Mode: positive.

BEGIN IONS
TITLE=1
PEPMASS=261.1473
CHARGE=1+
86.0963 999 C5H12N+
132.1018 661 C6H14NO2+
84.0443 316 C4H6NO+
130.0498 209 C5H8NO3+
198.1124 163 C10H16NO3+ loss of CH5NO2
244.1171 140 C11H18NO5+ loss of NH3
87.0995 64
133.1054 54
170.1164 26
199.1138 23
142.0495 21
85.0477 18
245.1190 12
237.9061 11
END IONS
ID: Likely formula C11H20N2O5 ([M+H]+, ion C11H21N2O5+). (p = 0.78). Observed at 0.8 min.
Chance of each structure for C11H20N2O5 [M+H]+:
- gamma-Glutamylleucine, CC(C)CC(NC(=O)CCC(N)C(=O)O)C(=O)O, p=0.15
- gamma-Glu-Ile, CCC(C)C(NC(=O)CCC(N)C(=O)O)C(=O)O, p=0.08
- not listed, p=0.77

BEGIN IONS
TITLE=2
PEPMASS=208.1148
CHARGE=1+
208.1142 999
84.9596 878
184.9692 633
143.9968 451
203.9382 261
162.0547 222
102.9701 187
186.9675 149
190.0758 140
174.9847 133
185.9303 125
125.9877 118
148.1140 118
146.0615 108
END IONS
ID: No confident match or formula. Observed at 0.6 min.

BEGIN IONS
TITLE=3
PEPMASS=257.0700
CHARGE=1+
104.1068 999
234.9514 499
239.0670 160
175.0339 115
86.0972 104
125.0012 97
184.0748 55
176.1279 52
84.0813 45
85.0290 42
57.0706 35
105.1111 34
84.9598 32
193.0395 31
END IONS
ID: Low-mass fragments fit 86.0972 C5H12N+. Observed at 0.5 min.

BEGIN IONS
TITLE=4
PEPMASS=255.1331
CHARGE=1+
175.1229 999 C11H15N2+ loss of CH4O4
148.1120 776 C10H14N+
213.9223 230
176.1287 161
158.0962 160 C11H12N+ loss of CH7NO4
149.1155 146
84.0808 108 C5H10N+
94.0651 92 C6H8N+
175.0311 77
176.1098 72
85.0283 65 C4H5O2+
219.1159 62
237.1271 57
236.9421 46
END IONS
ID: [M+H]+ of C12H18N2O4; best candidate, uncertain: pyrraline, NC(CCCCn1c(C=O)ccc1CO)C(=O)O. Class: Carboxylic acids and derivatives. (p = 0.68). Observed at 0.6 min.
Chance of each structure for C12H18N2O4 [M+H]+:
- pyrraline, NC(CCCCn1c(C=O)ccc1CO)C(=O)O, p=0.68
- not listed, p=0.32

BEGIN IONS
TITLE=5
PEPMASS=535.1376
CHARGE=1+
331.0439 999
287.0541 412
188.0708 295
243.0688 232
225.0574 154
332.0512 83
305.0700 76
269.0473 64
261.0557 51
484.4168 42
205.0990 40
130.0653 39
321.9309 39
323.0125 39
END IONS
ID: Formula candidates: C24H27N2O10S+ (93% of fragment height). Observed at 0.7 min.

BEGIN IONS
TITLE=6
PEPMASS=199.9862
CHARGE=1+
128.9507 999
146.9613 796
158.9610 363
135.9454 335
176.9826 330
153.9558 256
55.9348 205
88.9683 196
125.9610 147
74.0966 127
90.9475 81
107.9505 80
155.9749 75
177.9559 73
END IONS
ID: Reads as inorganic or metal-containing ion. (p = 0.80). Observed at 0.1 min.

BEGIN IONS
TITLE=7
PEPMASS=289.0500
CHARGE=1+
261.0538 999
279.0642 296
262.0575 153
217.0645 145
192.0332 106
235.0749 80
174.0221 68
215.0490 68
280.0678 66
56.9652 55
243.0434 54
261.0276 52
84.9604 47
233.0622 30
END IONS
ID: Mass differences fit CO to 261.0538. Formula candidates: C12H15Cl2N2O2+ (51% of fragment height); C10H13N2O6S+ (49% of fragment height). The first would be C12H14Cl2N2O2 as [M+H]+. If C12H15Cl2N2O2+: main product ions: 261.0538 C11H15Cl2N2O+, 243.0434 C11H13Cl2N2+, 192.0332 C8H12Cl2N+, 84.9604 CH3Cl2+. Observed at 0.7 min.

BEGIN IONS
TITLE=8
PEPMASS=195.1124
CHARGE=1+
195.1127 999 precursor
121.0284 790 C7H5O2+ loss of C3H10N2
120.0444 502 C7H6NO+ loss of C3H9NO
70.0653 398 C4H8N+
172.9524 274
98.0599 112 C5H8NO+ loss of C5H7NO
190.9641 106
134.0962 97 C9H12N+ loss of CH3NO2
135.0439 82 C8H7O2+ loss of C2H8N2
154.9421 77
89.0604 50
109.9597 49
121.0490 47
149.9631 45
END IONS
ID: Tentative composition C10H15N2O2+. (p = 0.86). Observed at 0.7 min.
Chance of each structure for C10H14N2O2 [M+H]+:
- O=C1C2CCCN2C(=O)C2CCCN12, p=0.15
- N-(3-aminopropyl)-4-hydroxybenzamide, NCCCNC(=O)c1ccc(O)cc1, p=0.08
- not listed, p=0.77

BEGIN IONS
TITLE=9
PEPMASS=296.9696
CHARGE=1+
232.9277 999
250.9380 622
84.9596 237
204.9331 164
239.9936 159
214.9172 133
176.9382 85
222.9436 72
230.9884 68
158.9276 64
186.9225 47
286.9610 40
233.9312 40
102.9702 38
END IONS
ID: Reads as inorganic or metal-containing ion. (p = 0.80). Observed at 0.2 min.

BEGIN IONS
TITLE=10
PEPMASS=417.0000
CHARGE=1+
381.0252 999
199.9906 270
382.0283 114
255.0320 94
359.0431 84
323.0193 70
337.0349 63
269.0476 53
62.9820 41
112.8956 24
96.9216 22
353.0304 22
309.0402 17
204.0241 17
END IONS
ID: Mass differences fit HCl to 381.0252. Formula candidates: C19H15BrClN2O2+ (76% of fragment height). Observed at 0.3 min.

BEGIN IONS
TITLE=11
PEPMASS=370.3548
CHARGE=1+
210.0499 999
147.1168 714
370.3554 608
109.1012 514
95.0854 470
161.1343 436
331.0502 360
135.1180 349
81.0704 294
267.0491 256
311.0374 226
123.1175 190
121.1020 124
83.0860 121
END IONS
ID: The ion is C27H45+. The selected precursor is its M+1 isotope peak. (p = 0.91). Observed at 0.5 min.

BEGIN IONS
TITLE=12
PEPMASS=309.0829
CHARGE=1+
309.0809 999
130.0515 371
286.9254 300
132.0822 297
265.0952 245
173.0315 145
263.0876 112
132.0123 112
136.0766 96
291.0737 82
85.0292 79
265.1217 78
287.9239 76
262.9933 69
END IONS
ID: Mass differences fit H2O to 291.0737. Low-mass fragments fit 85.0292 C4H5O2+. Observed at 1.5 min.

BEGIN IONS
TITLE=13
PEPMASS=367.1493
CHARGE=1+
229.0968 999 C13H13N2O2+
188.0704 806 C11H10NO2+
349.1388 378 C17H21N2O6+ loss of H2O
332.1182 331
146.0600 306 C9H8NO+
156.0806 271 C11H10N+
144.0807 248 C10H10N+
258.1118 201 C15H16NO3+
130.0652 192 C9H8N+
276.1221 166 C15H18NO4+ loss of C2H5NO3
230.1036 152 C10H16NO5+
331.1287 151 C17H19N2O5+ loss of 2 H2O
132.0810 150 C9H10N+
218.0659 132 C8H12NO6+
END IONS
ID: Likely 1-beta-D-Glucopyranosyl-L-tryptophan, NC(Cc1cn(C2OC(CO)C(O)C(O)C2O)c2ccccc12)C(=O)O or a close isomer (C17H22N2O7, [M+H]+). (p = 0.84). Observed at 0.8 min.
Chance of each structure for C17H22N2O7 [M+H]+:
- Tryptophan 2-C-mannoside, NC(Cc1c(C2OC(CO)C(O)C(O)C2O)[nH]c2ccccc12)C(=O)O, p=0.30
- 1-beta-D-Glucopyranosyl-L-tryptophan, NC(Cc1cn(C2OC(CO)C(O)C(O)C2O)c2ccccc12)C(=O)O, p=0.22
- O=C(O)C1Cc2c([nH]c3ccccc23)C(C(O)C(O)C(O)C(O)CO)N1, p=0.03
- not listed, p=0.45

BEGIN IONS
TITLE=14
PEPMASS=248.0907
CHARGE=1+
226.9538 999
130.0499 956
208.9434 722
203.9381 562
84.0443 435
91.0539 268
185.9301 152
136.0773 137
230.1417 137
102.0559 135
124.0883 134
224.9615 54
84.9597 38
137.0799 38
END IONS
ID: Tentative composition C13H14NO4+. Much of the strong signal is not assigned to this ion. Observed at 1.5 min.

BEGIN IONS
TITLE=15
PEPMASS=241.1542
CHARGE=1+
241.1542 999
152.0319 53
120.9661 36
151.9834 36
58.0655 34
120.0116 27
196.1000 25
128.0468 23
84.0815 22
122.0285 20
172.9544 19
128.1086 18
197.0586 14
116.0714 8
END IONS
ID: Tentative composition C12H21N2O3+. This scan alone may not settle the call. Observed at 0.4 min.

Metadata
Source: Homo sapiens
Mass spectrometer: Q Exactive
Study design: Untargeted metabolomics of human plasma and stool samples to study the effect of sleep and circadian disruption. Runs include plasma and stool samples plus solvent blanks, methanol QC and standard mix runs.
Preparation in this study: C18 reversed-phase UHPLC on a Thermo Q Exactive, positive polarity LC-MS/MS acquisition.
Material: blood plasma
Method: C18 RP-UHPLC, positive mode, Q Exactive
Dataset: ONR HumanStudy
Tags: Sleep
MassIVE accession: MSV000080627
